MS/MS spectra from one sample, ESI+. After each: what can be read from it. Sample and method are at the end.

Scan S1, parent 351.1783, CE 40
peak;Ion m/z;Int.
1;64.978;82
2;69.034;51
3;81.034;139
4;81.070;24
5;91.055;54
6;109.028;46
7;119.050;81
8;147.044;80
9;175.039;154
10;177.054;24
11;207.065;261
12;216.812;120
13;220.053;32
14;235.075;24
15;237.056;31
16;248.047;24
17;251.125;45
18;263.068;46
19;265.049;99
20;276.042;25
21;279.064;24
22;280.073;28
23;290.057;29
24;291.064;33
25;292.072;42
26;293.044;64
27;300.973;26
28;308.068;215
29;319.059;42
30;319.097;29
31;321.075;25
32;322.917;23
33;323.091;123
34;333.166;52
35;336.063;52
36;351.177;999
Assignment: By mass alone: 91.055 C7H7+, 81.070 C6H9+, 81.034 C5H5O+, 69.034 C4H5O+. No formula scored well. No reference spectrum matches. The spectrum may be mixed. Retention 5.7 min.

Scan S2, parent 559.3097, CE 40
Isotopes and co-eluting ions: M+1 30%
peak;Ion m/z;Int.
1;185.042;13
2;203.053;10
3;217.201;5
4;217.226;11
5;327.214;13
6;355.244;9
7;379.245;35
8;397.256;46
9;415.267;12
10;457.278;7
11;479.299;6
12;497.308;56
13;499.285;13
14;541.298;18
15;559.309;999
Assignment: Tentative composition C26H48NaO11+. Retention 5.8 min.
Annotated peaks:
185.042 C6H10NaO5+
203.053 C6H12NaO6+
327.214 C16H32NaO5+
379.245 C20H36NaO5+ (C6H12O6 lost)
397.256 C20H38NaO6+ (C6H10O5 lost)
415.267 C20H40NaO7+ (C6H8O4 lost)
457.278 C22H42NaO8+ (C4H6O3 lost)
479.299 C25H44NaO7+ (CH4O4 lost)
497.308 C25H46NaO8+ (CH2O3 lost)
541.298 C26H46NaO10+ (H2O lost)
559.309 C26H48NaO11+ (precursor)

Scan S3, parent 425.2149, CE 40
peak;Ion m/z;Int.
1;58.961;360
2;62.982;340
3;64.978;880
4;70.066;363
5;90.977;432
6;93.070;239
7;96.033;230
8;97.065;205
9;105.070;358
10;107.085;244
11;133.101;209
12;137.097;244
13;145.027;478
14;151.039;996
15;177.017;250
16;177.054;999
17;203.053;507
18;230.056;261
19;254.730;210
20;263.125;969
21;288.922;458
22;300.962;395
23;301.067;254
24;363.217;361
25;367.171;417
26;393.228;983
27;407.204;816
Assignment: Losses from the precursor: H2O to 407.204. By mass alone: 137.097 C9H13O+, 107.085 C8H11+, 105.070 C8H9+, 97.065 C6H9O+, 93.070 C7H9+, 70.066 C4H8N+. No formula scored well. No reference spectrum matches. The spectrum may be mixed. Retention 5.8 min.

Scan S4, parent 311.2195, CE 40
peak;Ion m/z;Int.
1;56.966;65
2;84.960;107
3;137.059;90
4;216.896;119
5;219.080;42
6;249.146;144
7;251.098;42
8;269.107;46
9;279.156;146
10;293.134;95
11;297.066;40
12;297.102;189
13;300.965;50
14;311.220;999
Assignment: Tentative composition C16H32NaO4+. May be an in-source fragment. The spectrum may be mixed. Retention 5.8 min.

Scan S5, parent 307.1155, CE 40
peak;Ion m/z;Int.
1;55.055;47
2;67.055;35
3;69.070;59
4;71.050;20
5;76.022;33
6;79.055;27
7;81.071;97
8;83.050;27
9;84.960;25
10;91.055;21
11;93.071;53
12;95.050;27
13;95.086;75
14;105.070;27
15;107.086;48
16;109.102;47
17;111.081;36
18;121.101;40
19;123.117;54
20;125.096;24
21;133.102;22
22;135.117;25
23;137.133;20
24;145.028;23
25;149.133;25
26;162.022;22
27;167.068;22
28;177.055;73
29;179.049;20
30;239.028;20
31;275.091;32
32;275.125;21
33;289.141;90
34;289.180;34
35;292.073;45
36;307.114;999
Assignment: Tentative composition C14H20NaO6+. The spectrum may be mixed. Retention 5.8 min.
Annotated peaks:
55.055 C4H7+
67.055 C5H7+
69.070 C5H9+
71.050 C4H7O+
79.055 C6H7+
81.071 C6H9+
83.050 C5H7O+
91.055 C7H7+
93.071 C7H9+
95.050 C6H7O+
95.086 C7H11+
105.070 C8H9+
107.086 C8H11+
109.102 C8H13+ (C6H7NaO6 lost)
111.081 C7H11O+ (C7H9NaO5 lost)
121.101 C9H13+ (C5H7NaO6 lost)
123.117 C9H15+ (C5H5NaO6 lost)
125.096 C8H13O+ (C6H7NaO5 lost)
133.102 C10H13+ (C4H7NaO6 lost)
135.117 C10H15+ (C4H5NaO6 lost)
137.133 C10H17+ (C4H3NaO6 lost)
145.028 C9H5O2+ (C5H15NaO4 lost)
149.133 C11H17+ (C3H3NaO6 lost)
167.068 C7H12NaO3+ (C7H8O3 lost)
177.055 C10H9O3+ (C4H11NaO3 lost)
179.049 C13H7O+ (CH13NaO5 lost)
307.114 C14H20NaO6+ (precursor)

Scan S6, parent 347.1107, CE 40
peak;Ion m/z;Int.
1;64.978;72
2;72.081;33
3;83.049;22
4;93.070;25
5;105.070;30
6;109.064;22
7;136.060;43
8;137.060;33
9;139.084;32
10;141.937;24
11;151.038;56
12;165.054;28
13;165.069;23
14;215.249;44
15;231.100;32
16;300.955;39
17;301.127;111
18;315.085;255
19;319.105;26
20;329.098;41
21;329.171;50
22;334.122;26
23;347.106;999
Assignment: Losses from the precursor: CH4O to 315.085. By mass alone: 105.070 C8H9+, 93.070 C7H9+, 83.049 C5H7O+, 72.081 C4H10N+. No formula scored well. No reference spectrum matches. The spectrum may be mixed. Retention 5.7 min.

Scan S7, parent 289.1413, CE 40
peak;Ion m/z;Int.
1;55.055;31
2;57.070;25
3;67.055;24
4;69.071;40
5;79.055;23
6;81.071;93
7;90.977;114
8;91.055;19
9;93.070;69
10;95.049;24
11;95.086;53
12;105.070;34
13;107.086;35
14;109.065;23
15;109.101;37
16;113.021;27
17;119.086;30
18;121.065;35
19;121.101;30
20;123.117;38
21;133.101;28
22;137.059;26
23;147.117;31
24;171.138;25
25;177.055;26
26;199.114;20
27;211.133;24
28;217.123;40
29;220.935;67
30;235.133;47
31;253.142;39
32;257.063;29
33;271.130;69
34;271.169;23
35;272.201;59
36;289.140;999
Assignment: Likely formula C15H22O4 ([M+Na]+, ion C15H22NaO4+). The spectrum may be mixed. Retention 5.8 min.
Annotated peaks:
55.055 C4H7+
57.070 C4H9+
67.055 C5H7+
69.071 C5H9+
79.055 C6H7+
81.071 C6H9+
91.055 C7H7+ (C8H15NaO4 lost)
93.070 C7H9+ (C8H13NaO4 lost)
95.049 C6H7O+ (C9H15NaO3 lost)
95.086 C7H11+ (C8H11NaO4 lost)
105.070 C8H9+ (C7H13NaO4 lost)
107.086 C8H11+ (C7H11NaO4 lost)
109.065 C7H9O+ (C8H13NaO3 lost)
109.101 C8H13+ (C7H9NaO4 lost)
113.021 C3H6NaO3+ (C12H16O lost)
119.086 C9H11+ (C6H11NaO4 lost)
121.065 C8H9O+ (C7H13NaO3 lost)
121.101 C9H13+ (C6H9NaO4 lost)
123.117 C9H15+ (C6H7NaO4 lost)
133.101 C10H13+ (C5H9NaO4 lost)
137.059 C8H9O2+ (C7H13NaO2 lost)
147.117 C11H15+ (C4H7NaO4 lost)
171.138 C10H19O2+ (C5H3NaO2 lost)
177.055 C10H9O3+ (C5H13NaO lost)
211.133 C12H19O3+ (C3H3NaO lost)
217.123 C14H17O2+ (CH5NaO2 lost)
235.133 C14H19O3+ (CH3NaO lost)
271.130 C15H20NaO3+ (H2O lost)
289.140 C15H22NaO4+ (precursor)

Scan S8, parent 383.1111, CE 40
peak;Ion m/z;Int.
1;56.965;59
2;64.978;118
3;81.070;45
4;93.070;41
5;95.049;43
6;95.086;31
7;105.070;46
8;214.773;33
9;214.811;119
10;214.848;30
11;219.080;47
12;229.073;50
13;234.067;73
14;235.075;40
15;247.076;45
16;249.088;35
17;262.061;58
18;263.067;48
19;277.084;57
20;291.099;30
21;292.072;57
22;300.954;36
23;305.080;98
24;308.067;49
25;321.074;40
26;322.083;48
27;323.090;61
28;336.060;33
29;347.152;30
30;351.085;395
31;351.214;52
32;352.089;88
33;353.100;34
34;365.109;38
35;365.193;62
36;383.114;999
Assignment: Tentative composition C21H19O7+. The spectrum may be mixed. Retention 5.8 min.

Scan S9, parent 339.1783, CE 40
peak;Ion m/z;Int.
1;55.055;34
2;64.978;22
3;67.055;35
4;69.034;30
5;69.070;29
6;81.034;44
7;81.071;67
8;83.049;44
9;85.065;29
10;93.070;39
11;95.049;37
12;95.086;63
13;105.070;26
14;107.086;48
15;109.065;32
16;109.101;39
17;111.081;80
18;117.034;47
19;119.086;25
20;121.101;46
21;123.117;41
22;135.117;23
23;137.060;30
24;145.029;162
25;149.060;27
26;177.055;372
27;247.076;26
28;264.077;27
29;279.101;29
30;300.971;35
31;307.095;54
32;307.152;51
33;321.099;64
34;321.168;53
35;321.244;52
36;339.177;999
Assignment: Tentative composition C16H28NaO6+. This ion alone may not settle the call. The spectrum may be mixed. Retention 5.7 min.
Annotated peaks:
55.055 C4H7+
67.055 C5H7+
69.034 C4H5O+
69.070 C5H9+
81.034 C5H5O+
81.071 C6H9+
83.049 C5H7O+
85.065 C5H9O+
93.070 C7H9+
95.049 C6H7O+
95.086 C7H11+
105.070 C8H9+
107.086 C8H11+
109.065 C7H9O+
109.101 C8H13+
111.081 C7H11O+
117.034 C8H5O+
119.086 C9H11+
121.101 C9H13+
123.117 C9H15+
135.117 C10H15+
137.060 C8H9O2+
145.029 C9H5O2+ (C7H23NaO4 lost)
149.060 C9H9O2+ (C7H19NaO4 lost)
177.055 C10H9O3+ (C6H19NaO3 lost)
307.152 C15H24NaO5+ (CH4O lost)
321.168 C16H26NaO5+ (H2O lost)
339.177 C16H28NaO6+ (precursor)

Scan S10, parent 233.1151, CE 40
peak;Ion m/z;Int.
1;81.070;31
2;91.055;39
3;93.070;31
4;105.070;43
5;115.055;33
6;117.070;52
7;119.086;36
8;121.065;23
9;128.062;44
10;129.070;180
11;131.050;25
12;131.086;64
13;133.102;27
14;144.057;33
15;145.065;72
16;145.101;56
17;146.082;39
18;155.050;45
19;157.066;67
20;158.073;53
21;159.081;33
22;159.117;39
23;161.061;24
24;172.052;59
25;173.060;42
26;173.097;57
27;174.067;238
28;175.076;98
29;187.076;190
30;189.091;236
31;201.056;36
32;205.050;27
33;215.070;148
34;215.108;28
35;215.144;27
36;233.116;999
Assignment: Likely formula C12H18O3 ([M+Na]+, ion C12H18NaO3+). The spectrum may be mixed. Retention 5.7 min.

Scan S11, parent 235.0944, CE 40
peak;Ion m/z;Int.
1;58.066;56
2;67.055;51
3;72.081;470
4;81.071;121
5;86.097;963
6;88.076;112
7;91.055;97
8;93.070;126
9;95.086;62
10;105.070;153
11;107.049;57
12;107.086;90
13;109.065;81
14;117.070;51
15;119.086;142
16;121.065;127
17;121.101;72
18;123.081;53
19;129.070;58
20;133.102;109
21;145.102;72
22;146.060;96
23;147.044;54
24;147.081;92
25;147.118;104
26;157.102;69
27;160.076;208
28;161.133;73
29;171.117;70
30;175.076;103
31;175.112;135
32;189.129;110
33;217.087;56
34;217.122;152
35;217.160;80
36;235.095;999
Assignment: By mass alone: 133.102 C10H13+, 123.081 C8H11O+, 121.101 C9H13+, 121.065 C8H9O+, 119.086 C9H11+, 109.065 C7H9O+, 107.086 C8H11+, 107.049 C7H7O+, 105.070 C8H9+, 95.086 C7H11+, 93.070 C7H9+, 91.055 C7H7+, 88.076 C4H10NO+, 86.097 C5H12N+, 81.071 C6H9+, 72.081 C4H10N+, 67.055 C5H7+, 58.066 C3H8N+. No formula scored well. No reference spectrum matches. The spectrum may be mixed. Retention 5.7 min.

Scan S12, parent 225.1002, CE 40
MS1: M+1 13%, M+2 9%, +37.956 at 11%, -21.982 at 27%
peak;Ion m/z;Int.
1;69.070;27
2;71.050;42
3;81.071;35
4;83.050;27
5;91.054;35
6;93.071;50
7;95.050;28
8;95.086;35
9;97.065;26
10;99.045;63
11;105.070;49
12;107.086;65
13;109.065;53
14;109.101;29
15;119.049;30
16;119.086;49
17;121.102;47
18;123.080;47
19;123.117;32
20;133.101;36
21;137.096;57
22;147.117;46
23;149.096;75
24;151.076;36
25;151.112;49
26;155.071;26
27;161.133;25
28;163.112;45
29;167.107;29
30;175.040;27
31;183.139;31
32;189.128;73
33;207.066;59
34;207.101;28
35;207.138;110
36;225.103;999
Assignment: By mass alone: 155.071 C8H11O3+, 133.101 C10H13+, 121.102 C9H13+, 119.086 C9H11+, 109.101 C8H13+, 109.065 C7H9O+, 107.086 C8H11+, 105.070 C8H9+, 97.065 C6H9O+, 95.086 C7H11+, 95.050 C6H7O+, 93.071 C7H9+, 91.054 C7H7+, 83.050 C5H7O+, 81.071 C6H9+, 71.050 C4H7O+, 69.070 C5H9+. No formula scored well. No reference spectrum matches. Retention 5.7 min.

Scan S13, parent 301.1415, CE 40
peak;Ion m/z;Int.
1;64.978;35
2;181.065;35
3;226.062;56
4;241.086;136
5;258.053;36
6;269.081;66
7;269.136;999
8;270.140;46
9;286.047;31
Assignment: Tentative composition C16H22NaO4+. A better scan would help confirm this. The spectrum may be mixed. Retention 5.7 min.

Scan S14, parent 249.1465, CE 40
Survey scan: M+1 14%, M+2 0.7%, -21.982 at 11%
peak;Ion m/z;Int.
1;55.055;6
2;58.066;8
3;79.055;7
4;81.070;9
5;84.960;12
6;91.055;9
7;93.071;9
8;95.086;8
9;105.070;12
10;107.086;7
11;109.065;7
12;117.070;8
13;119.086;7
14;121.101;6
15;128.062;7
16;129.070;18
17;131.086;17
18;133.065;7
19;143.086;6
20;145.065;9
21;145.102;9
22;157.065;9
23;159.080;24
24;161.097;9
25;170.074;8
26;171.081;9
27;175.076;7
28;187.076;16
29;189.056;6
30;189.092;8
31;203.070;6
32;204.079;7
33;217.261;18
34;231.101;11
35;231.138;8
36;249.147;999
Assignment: Ion formula C13H22NaO3+; adduct and structure open. This ion alone may not settle the call. Retention 5.8 min.

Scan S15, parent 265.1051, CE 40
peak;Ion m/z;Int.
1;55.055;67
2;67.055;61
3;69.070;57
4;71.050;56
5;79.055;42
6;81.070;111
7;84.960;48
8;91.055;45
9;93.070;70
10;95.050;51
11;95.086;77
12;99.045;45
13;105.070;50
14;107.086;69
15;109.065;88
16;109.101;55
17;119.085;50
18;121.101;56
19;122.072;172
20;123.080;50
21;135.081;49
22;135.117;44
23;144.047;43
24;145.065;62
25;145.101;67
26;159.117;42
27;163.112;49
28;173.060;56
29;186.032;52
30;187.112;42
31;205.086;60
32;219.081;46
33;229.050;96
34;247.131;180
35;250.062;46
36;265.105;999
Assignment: Ion formula C12H18NaO5+; adduct and structure open. This ion alone may not settle the call. The spectrum may be mixed. Retention 5.7 min.
Annotated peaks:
55.055 C4H7+
67.055 C5H7+ (C7H11NaO5 lost)
69.070 C5H9+ (C7H9NaO5 lost)
71.050 C4H7O+ (C8H11NaO4 lost)
79.055 C6H7+ (C6H11NaO5 lost)
81.070 C6H9+ (C6H9NaO5 lost)
91.055 C7H7+ (C5H11NaO5 lost)
93.070 C7H9+ (C5H9NaO5 lost)
95.050 C6H7O+ (C6H11NaO4 lost)
95.086 C7H11+ (C5H7NaO5 lost)
99.045 C5H7O2+ (C7H11NaO3 lost)
105.070 C8H9+ (C4H9NaO5 lost)
107.086 C8H11+ (C4H7NaO5 lost)
109.065 C7H9O+ (C5H9NaO4 lost)
109.101 C8H13+ (C4H5NaO5 lost)
119.085 C9H11+ (C3H7NaO5 lost)
121.101 C9H13+ (C3H5NaO5 lost)
123.080 C8H11O+ (C4H7NaO4 lost)
135.081 C9H11O+ (C3H7NaO4 lost)
135.117 C10H15+ (C2H3NaO5 lost)
145.065 C10H9O+ (C2H9NaO4 lost)
145.101 C11H13+ (CH5NaO5 lost)
163.112 C11H15O+ (CH3NaO4 lost)
173.060 C11H9O2+ (CH9NaO3 lost)
205.086 C12H13O3+ (H5NaO2 lost)
265.105 C12H18NaO5+ (precursor)

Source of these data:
Organism or sample type: Triticum aestivum
Acquired on: Thermo Q Exactive HF-X Orbitrap
Method: positive polarity, C18
Material: grain
Strain: Zhengmai 7698
Extract: 80% methanol
Sample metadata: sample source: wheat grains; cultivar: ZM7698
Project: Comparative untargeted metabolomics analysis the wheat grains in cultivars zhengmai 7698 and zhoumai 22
